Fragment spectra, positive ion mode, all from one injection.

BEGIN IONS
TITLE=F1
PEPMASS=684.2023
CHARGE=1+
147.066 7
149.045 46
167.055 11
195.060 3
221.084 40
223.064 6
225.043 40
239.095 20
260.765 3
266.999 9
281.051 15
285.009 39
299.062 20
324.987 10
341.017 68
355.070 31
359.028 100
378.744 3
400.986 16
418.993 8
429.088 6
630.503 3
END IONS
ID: Small ions: 149.045 C5H9O5+, 147.066 C6H11O4+. It comes off at 0.6 min.

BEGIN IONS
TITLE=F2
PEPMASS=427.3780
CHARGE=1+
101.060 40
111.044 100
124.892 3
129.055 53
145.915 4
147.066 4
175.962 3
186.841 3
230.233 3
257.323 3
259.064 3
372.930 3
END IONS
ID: Likely formula C26H50O4 ([M+H]+, ion C26H51O4+). Confidence 0.99. It comes off at 0.6 min.
Structure candidates for C26H50O4 [M+H]+, most likely first: bis(8-methylnonyl) hexanedioate, CC(C)CCCCCCCOC(=O)CCCCC(=O)OCCCCCCCC(C)C 0.21 | didecyl hexanedioate, CCCCCCCCCCOC(=O)CCCCC(=O)OCCCCCCCCCC 0.08 | bis(5-methyl-2-propan-2-ylhexyl) hexanedioate, CC(C)CCC(COC(=O)CCCCC(=O)OCC(CCC(C)C)C(C)C)C(C)C 0.03 | not listed 0.68
Peaks: 147.066 C6H11O4+ | 129.055 C6H9O3+ | 111.044 C6H7O2+ | 101.060 C5H9O2+

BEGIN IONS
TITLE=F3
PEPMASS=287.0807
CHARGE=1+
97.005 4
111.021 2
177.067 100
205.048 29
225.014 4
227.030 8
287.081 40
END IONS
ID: Candidate ion formulas, none certain: C9H21O6P2+ (score 0.23, explains 56%). It comes off at 0.7 min.

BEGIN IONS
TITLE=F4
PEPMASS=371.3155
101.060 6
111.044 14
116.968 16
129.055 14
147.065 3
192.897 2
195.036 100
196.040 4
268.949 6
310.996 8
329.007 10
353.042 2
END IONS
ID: Ion formula C22H43O4+; adduct and structure open. Much of the strong signal is not assigned to this ion. It comes off at 1.3 min.

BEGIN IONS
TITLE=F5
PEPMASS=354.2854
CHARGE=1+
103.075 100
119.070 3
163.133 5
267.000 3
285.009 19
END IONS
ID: Tentative composition C17H40NO6+. Confidence 0.68. It comes off at 1.3 min.
Structure candidates for C17H36O6 [M+NH4]+, most likely first: CCCCOCCOCCOCOCCOCCOCCCC 0.31 | not listed 0.69
Peaks: 163.133 C8H19O3+ | 103.075 C5H11O2+

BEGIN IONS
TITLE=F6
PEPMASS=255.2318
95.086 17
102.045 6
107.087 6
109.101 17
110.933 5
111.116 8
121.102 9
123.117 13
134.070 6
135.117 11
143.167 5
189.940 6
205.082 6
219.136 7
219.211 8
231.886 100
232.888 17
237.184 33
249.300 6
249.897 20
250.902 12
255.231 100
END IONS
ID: Tentative composition C16H31O2+. This spectrum alone may not be enough to confirm it. It comes off at 1.3 min.

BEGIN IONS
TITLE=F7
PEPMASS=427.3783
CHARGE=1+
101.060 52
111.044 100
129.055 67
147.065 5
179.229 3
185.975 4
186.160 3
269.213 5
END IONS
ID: Likely formula C26H50O4 ([M+H]+, ion C26H51O4+). Class: Fatty Acyls. Confidence 0.99. It comes off at 1.6 min.
Structure candidates for C26H50O4 [M+H]+, most likely first: bis(8-methylnonyl) hexanedioate, CC(C)CCCCCCCOC(=O)CCCCC(=O)OCCCCCCCC(C)C 0.21 | didecyl hexanedioate, CCCCCCCCCCOC(=O)CCCCC(=O)OCCCCCCCCCC 0.08 | bis(5-methyl-2-propan-2-ylhexyl) hexanedioate, CC(C)CCC(COC(=O)CCCCC(=O)OCC(CCC(C)C)C(C)C)C(C)C 0.03 | not listed 0.68
Peaks: 147.065 C6H11O4+ | 129.055 C6H9O3+ | 111.044 C6H7O2+ | 101.060 C5H9O2+

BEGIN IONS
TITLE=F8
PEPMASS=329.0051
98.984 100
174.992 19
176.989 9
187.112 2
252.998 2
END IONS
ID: Tentative composition C9H19Cl3O4P+. What was isolated is the M+2 isotope of that ion. Confidence 0.65. It comes off at 2.0 min.

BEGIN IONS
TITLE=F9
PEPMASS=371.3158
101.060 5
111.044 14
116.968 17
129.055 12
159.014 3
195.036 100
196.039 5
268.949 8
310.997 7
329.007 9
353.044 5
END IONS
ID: Ion formula C22H43O4+; adduct and structure open. Much of the strong signal is not assigned to this ion. It comes off at 2.3 min.

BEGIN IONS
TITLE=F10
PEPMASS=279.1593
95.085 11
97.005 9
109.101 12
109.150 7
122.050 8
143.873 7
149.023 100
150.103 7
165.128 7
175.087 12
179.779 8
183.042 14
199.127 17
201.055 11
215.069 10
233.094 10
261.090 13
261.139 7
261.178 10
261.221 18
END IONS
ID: Likely formula C16H22O4 ([M+H]+, ion C16H23O4+). Confidence 0.71. It comes off at 2.7 min.
Peaks: 165.128 C11H17O+ | 149.023 C8H5O3+ | 109.101 C8H13+ | 95.085 C7H11+

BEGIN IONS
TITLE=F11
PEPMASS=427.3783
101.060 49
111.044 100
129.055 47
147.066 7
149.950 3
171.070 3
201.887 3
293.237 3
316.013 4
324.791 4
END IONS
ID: Likely formula C26H50O4 ([M+H]+, ion C26H51O4+). Confidence 0.99. It comes off at 2.7 min.
Structure candidates for C26H50O4 [M+H]+, most likely first: bis(8-methylnonyl) hexanedioate, CC(C)CCCCCCCOC(=O)CCCCC(=O)OCCCCCCCC(C)C 0.21 | didecyl hexanedioate, CCCCCCCCCCOC(=O)CCCCC(=O)OCCCCCCCCCC 0.08 | bis(5-methyl-2-propan-2-ylhexyl) hexanedioate, CC(C)CCC(COC(=O)CCCCC(=O)OCC(CCC(C)C)C(C)C)C(C)C 0.03 | not listed 0.68
Peaks: 147.066 C6H11O4+ | 129.055 C6H9O3+ | 111.044 C6H7O2+ | 101.060 C5H9O2+

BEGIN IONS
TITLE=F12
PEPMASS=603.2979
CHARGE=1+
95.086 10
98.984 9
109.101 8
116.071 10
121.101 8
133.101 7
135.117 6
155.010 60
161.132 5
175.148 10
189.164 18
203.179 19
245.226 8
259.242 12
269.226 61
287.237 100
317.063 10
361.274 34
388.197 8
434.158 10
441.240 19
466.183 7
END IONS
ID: Small ions: 161.132 C12H17+, 135.117 C10H15+, 133.101 C10H13+, 121.101 C9H13+, 116.071 C5H10NO2+, 109.101 C8H13+, 95.086 C7H11+. It comes off at 2.9 min.

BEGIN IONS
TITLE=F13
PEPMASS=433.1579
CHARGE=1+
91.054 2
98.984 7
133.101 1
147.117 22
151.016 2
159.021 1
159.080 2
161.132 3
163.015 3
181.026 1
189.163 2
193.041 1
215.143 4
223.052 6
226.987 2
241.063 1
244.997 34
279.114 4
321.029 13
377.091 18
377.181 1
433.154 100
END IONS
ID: Small ions: 161.132 C12H17+, 147.117 C11H15+. It comes off at 3.0 min.

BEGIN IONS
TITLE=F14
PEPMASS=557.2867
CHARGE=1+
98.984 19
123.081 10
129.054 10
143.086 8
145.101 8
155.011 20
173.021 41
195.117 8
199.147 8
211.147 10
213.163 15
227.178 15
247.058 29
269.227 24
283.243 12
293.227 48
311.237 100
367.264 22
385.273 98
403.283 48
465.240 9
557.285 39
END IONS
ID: Probably LPG 22:6, C28H45O9P, as [M+H]+. Confidence 0.84. It comes off at 3.1 min.
Peaks: 557.285 precursor | 465.240 C25H38O6P+ | 403.283 C25H39O4+ | 385.273 C25H37O3+ | 367.264 C25H35O2+ | 311.237 C22H31O+ | 293.227 C22H29+ | 283.243 C21H31+ | 269.227 C20H29+ | 247.058 C6H16O8P+ | 211.147 C9H24O3P+ | 195.117 C15H15+ | 173.021 C3H10O6P+ | 155.011 C3H8O5P+ | 145.101 C11H13+ | 143.086 C11H11+ | 129.054 C6H9O3+ | 123.081 C8H11O+ | 98.984 H4O4P+

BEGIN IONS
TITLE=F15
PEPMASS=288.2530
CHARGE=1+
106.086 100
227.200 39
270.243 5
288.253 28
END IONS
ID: Likely Lauryl diethanolamide, CCCCCCCCCCCC(=O)N(CCO)CCO or a close isomer (C16H33NO3, [M+H]+). Class: Fatty Acyls. Confidence 0.83. It comes off at 3.2 min.
Structure candidates for C16H33NO3 [M+H]+, most likely first: Lauryl diethanolamide, CCCCCCCCCCCC(=O)N(CCO)CCO 0.43 | not listed 0.57
Peaks: 288.253 precursor | 270.243 C16H32NO2+ | 227.200 C14H27O2+ | 106.086 C4H12NO2+

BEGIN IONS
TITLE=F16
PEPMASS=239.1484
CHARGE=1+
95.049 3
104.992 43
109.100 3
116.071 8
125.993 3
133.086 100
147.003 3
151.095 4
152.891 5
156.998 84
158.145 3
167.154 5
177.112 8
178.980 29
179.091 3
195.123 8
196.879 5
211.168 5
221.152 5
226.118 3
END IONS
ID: [M+H]+ of C10H22O6, probably pentaethylene glycol, OCCOCCOCCOCCOCCO. It comes off at 3.3 min.

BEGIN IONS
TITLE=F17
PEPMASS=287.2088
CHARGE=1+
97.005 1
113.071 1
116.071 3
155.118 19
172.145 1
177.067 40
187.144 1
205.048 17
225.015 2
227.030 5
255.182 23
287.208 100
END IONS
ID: Small ions: 155.118 C8H15N2O+, 116.071 C5H10NO2+. It comes off at 3.4 min.

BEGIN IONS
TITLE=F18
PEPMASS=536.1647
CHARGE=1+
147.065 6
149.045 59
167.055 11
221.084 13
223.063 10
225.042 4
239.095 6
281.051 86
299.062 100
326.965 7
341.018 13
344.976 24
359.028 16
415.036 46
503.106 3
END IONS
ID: Small ions: 149.045 C5H9O5+, 147.065 C6H11O4+. It comes off at 3.5 min.

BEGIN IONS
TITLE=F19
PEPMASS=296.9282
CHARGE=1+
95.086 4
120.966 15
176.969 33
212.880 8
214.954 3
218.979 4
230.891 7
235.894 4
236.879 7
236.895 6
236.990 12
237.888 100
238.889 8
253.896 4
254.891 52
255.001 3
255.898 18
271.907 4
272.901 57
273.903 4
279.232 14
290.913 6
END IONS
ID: Reads as inorganic or metal-containing ion. Confidence 0.80. It comes off at 3.5 min.

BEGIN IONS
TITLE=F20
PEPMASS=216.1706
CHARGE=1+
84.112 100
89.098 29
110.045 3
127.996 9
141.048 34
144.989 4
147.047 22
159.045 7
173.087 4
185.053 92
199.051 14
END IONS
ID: Ion formula C10H22N3O2+; adduct and structure open. A better scan would help confirm this. Much of the strong signal is not assigned to this ion. It comes off at 3.6 min.

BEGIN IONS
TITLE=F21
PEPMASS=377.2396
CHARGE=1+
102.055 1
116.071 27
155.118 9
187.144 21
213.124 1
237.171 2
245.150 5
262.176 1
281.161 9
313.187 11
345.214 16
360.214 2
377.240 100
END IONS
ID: Tentatively COC(=O)NCCCNCCCCN(CCCNC(=O)OC)C(=O)OC (C16H32N4O6, [M+H]+). Confidence 0.70. It comes off at 3.6 min.
Structure candidates for C16H32N4O6 [M+H]+, most likely first: COC(=O)NCCCNCCCCN(CCCNC(=O)OC)C(=O)OC 0.70 | not listed 0.30
Peaks: 377.240 precursor | 360.214 C16H30N3O6+ | 345.214 C15H29N4O5+ | 313.187 C14H25N4O4+ | 281.161 C13H21N4O3+ | 245.150 C11H21N2O4+ | 187.144 C9H19N2O2+ | 155.118 C8H15N2O+ | 116.071 C5H10NO2+

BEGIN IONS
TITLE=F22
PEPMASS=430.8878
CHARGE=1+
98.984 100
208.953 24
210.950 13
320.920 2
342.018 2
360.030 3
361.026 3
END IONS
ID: Reads as inorganic or metal-containing ion. Confidence 0.80. It comes off at 3.6 min.

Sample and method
Sample origin: Mus musculus
Acquired on: LTQ Orbitrap Velos Pro
Sample metadata: time: 4 days; material: lung; method: lipidomics LC-MS/MS positive mode, LTQ Orbitrap Velos Pro
Study: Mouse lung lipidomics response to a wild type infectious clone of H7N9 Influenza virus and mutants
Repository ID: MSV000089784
